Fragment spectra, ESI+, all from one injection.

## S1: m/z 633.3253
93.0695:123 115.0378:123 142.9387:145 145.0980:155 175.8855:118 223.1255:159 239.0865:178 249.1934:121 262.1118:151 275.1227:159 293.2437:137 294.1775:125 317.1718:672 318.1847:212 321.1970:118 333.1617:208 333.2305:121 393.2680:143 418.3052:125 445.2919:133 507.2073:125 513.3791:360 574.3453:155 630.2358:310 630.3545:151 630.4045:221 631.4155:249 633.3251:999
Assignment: Fragments with one fitting formula: 93.0695 C7H9+. Observed at 6.5 min.

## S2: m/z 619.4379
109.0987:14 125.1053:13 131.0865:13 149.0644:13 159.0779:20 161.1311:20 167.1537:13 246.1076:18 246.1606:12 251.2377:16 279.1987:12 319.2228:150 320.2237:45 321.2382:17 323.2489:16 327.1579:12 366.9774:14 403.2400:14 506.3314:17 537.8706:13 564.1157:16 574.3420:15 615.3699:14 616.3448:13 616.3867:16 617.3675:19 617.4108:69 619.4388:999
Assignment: Fragments with one fitting formula: 167.1537 C10H19N2+, 131.0865 C10H11+. Observed at 6.2 min.

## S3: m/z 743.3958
95.0887:83 97.1028:71 107.0853:49[C8H11+] 108.8692:43 109.1007:54[C8H13+] 119.0890:48 123.1208:61 125.0959:111[C8H13O+] 149.0986:47 153.0897:54 155.1042:54 155.1326:41 169.1031:42 171.1027:251 172.1072:73 227.1268:109[C12H19O4+] 239.2351:79 245.1330:46[C19H17+] 313.2716:101[C19H37O3+] 387.2410:44 403.2813:48 457.1160:44 483.3666:999[C28H51O6+] 484.3715:420 739.4633:55 739.6105:45 739.9573:51 741.4306:72
Assignment: Probably PI 25:1;O2, C34H63O15P, as [M+H]+. A better scan would help confirm this. Confidence 0.77. Observed at 6.0 min.

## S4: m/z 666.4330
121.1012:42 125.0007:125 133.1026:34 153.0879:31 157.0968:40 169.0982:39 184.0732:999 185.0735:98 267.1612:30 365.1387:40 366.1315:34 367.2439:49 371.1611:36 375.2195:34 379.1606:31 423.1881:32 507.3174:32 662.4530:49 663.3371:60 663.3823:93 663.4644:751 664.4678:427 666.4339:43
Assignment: The ion is C33H65NO10P+. A better scan would help confirm this. Observed at 6.1 min.

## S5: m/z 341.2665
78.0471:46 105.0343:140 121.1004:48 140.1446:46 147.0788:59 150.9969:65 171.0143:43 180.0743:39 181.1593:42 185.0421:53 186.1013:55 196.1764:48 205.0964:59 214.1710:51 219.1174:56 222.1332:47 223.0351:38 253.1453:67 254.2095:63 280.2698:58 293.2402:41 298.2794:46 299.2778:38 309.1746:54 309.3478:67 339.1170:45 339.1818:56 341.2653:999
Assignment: Fragments with one fitting formula: 121.1004 C9H13+. Observed at 6.4 min.

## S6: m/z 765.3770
93.0735:113 125.0951:231[C8H13O+] 176.9922:93[C3H7NaO5P+] 203.0481:118 227.1293:91 245.1355:105[C10H22NaO5+] 251.1812:98 265.0107:116 283.0182:999[C6H13NaO9P+] 284.0211:152 293.1295:106 351.2197:90 369.2288:85[C20H33O6+] 383.2023:92 391.2503:109 403.2394:138 415.2211:148[C19H37NaO6P+] 423.2730:116 453.2870:89[C25H41O7+] 483.3611:177 505.3476:495[C28H50NaO6+] 506.3540:199 523.3508:98 750.4995:86 761.4362:123 762.3845:121 763.4326:131 765.3819:453[C34H63NaO15P+ precursor]
Assignment: Probably PI 25:1;O2, C34H63O15P, as [M+Na]+. A better scan would help confirm this. Confidence 0.70. Observed at 6.0 min.

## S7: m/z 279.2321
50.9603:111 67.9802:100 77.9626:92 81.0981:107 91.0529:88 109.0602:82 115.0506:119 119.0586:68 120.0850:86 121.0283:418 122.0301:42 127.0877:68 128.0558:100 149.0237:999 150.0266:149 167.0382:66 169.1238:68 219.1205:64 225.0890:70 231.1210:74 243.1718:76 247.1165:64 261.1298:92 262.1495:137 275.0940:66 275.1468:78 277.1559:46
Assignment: Ion formula probably C18H31O2+. A better scan would help confirm this. Much of the strong signal is not assigned to this ion. Observed at 6.1 min.

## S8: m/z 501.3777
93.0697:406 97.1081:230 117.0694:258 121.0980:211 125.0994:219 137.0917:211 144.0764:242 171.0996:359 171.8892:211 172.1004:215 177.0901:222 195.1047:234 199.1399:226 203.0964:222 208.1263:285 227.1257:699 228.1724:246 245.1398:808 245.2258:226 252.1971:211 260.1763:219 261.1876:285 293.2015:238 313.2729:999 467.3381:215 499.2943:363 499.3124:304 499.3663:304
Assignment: Fragments with one fitting formula: 144.0764 C5H10N3O2+, 117.0694 C9H9+, 93.0697 C7H9+. Observed at 6.0 min.

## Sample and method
Study organism: Homo sapiens
MS platform: maXis
Preparation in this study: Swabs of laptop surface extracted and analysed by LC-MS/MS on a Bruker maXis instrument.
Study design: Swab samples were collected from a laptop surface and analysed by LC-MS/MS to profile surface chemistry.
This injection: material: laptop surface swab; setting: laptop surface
Data set: laptop v3
